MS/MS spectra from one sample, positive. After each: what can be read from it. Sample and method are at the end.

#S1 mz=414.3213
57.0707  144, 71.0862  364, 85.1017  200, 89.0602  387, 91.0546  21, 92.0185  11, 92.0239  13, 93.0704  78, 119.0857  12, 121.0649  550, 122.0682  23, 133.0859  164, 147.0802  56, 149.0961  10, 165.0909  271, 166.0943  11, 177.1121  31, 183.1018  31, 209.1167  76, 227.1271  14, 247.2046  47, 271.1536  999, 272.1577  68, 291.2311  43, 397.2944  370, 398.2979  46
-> The ion is C23H44NO5+. RT 3.6 min.
Assigned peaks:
  57.0707 = C4H9+
  71.0862 = C5H11+
  85.1017 = C6H13+
  93.0704 = C7H9+
  121.0649 = C8H9O+
  147.0802 = C10H11O+
  165.0909 = C10H13O2+

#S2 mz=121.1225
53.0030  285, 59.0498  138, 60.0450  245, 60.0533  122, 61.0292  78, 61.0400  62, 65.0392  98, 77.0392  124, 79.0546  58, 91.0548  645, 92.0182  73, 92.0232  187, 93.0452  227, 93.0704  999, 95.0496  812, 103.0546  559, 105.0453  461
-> Not annotated. RT 3.7 min.

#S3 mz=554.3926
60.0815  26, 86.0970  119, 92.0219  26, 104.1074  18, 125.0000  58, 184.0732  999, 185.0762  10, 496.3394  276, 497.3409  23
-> Ion C26H57N3O7P+, likely [M+NH4]+ of C26H53N2O7P; structure open. RT 3.7 min.
Assigned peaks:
  86.0970 = C5H12N+
  125.0000 = C2H6O4P+

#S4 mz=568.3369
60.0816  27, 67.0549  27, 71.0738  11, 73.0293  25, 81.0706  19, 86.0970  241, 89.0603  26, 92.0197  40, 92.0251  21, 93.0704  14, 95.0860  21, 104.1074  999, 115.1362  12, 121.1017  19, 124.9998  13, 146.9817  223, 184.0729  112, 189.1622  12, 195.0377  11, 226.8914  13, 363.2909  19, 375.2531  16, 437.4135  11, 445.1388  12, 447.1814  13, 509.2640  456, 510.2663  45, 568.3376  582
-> A weak lead: LPC 20:3, C28H52NO7P, [M+Na]+. RT 3.7 min.
Assigned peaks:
  86.0970 = C5H12N+
  104.1074 = C5H14NO+
  146.9817 = C2H5NaO4P+
  509.2640 = C25H43NaO7P+ loss of C3H9N
  568.3376 = C28H52NNaO7P+ precursor

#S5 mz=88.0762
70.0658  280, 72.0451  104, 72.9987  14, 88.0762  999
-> Ion C4H10NO+, likely [M+H]+ of C4H9NO; structure open. RT 3.7 min.
Assigned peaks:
  70.0658 = C4H8N+ loss of H2O
  72.0451 = C3H6NO+ loss of CH4
  88.0762 = C4H10NO+ precursor

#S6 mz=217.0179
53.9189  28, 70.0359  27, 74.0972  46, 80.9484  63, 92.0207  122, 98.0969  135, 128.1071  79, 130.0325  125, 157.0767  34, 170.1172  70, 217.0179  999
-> Unassigned. RT 3.7 min.

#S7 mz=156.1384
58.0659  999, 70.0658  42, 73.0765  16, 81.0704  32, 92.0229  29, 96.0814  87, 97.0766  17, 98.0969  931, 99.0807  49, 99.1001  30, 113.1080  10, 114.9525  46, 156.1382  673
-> Tentatively Triacetonamine, CC1(C)CC(=O)CC(C)(C)N1 (C9H17NO, [M+H]+). RT 3.7 min.
Ranked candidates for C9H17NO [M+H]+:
  Triacetonamine, CC1(C)CC(=O)CC(C)(C)N1 0.66
  not listed 0.34
Assigned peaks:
  58.0659 = C3H8N+ loss of C6H10O
  70.0658 = C4H8N+ loss of C5H10O
  96.0814 = C6H10N+ loss of C3H8O
  98.0969 = C6H12N+ loss of C3H6O
  99.0807 = C6H11O+ loss of C3H7N
  156.1382 = C9H18NO+ precursor

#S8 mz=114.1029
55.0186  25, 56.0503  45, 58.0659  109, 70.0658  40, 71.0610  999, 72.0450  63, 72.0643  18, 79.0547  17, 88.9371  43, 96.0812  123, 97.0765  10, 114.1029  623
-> Ion C5H12N3+, likely [M+H]+ of C5H11N3; structure open. RT 3.7 min.
Assigned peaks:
  56.0503 = C3H6N+ loss of C2H6N2
  58.0659 = C3H8N+ loss of C2H4N2
  70.0658 = C4H8N+ loss of CH4N2
  71.0610 = C3H7N2+ loss of C2H5N
  114.1029 = C5H12N3+ precursor

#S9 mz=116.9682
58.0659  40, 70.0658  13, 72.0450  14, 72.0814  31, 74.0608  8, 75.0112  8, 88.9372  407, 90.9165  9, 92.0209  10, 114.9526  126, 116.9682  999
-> Reads as inorganic or metal-containing ion. RT 3.8 min.

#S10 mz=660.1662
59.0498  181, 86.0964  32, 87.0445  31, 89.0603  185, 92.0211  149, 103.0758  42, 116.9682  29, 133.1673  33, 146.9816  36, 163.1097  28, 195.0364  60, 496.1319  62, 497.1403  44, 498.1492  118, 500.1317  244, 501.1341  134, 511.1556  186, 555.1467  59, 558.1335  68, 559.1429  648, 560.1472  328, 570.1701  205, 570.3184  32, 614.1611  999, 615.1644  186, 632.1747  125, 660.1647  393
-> Mass differences fit CO to 632.1747. Small ions: 89.0603 C4H9O2+, 59.0498 C3H7O+. RT 3.8 min.

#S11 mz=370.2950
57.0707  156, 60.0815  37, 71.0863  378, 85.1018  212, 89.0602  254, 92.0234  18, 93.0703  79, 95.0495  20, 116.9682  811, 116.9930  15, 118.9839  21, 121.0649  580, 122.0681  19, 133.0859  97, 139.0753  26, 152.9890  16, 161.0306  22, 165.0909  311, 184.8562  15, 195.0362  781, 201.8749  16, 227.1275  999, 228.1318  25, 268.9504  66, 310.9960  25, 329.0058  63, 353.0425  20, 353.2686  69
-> Ion C21H40NO4+, likely [M+NH4]+ of C21H36O4; structure open. RT 3.8 min.

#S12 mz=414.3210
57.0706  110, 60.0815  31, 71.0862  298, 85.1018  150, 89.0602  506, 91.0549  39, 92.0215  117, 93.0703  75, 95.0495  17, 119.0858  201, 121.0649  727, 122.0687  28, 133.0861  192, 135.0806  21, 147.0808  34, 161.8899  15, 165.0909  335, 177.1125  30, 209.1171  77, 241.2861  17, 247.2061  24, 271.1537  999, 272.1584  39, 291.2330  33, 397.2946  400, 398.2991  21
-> The ion is C23H44NO5+. RT 3.8 min.
Assigned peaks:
  57.0706 = C4H9+
  71.0862 = C5H11+
  85.1018 = C6H13+
  93.0703 = C7H9+
  119.0858 = C9H11+
  121.0649 = C8H9O+
  165.0909 = C10H13O2+
  209.1171 = C12H17O3+

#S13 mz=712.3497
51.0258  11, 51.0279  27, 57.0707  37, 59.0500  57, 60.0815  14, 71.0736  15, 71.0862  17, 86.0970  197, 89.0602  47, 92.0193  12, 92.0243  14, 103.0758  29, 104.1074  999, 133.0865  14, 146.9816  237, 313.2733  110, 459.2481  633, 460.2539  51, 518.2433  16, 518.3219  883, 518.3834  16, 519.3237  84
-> Small ions: 104.1074 C5H14NO+, 86.0970 C5H12N+. RT 3.8 min.

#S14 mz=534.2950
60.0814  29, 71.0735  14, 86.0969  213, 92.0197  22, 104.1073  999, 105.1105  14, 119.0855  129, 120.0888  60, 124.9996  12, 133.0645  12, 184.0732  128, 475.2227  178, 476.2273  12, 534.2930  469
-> Probably LPC 16:0, C24H50NO7P, as [M+K]+. RT 3.8 min.
Assigned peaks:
  86.0969 = C5H12N+
  104.1073 = C5H14NO+
  119.0855 = C9H11+
  475.2227 = C21H41KO7P+ loss of C3H9N
  534.2930 = C24H50KNO7P+ precursor

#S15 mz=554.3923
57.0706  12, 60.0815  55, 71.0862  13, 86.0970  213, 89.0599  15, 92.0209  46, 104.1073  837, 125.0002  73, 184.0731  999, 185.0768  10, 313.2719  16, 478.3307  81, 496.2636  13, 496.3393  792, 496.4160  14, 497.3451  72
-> Ion C26H57N3O7P+, likely [M+NH4]+ of C26H53N2O7P; structure open. RT 3.8 min.
Assigned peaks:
  60.0815 = C3H10N+
  86.0970 = C5H12N+
  104.1073 = C5H14NO+
  125.0002 = C2H6O4P+
  478.3307 = C24H49NO6P+ loss of C2H8N2O

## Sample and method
Organism or sample type: Homo sapiens
MS platform: Q-Exactive MS
Study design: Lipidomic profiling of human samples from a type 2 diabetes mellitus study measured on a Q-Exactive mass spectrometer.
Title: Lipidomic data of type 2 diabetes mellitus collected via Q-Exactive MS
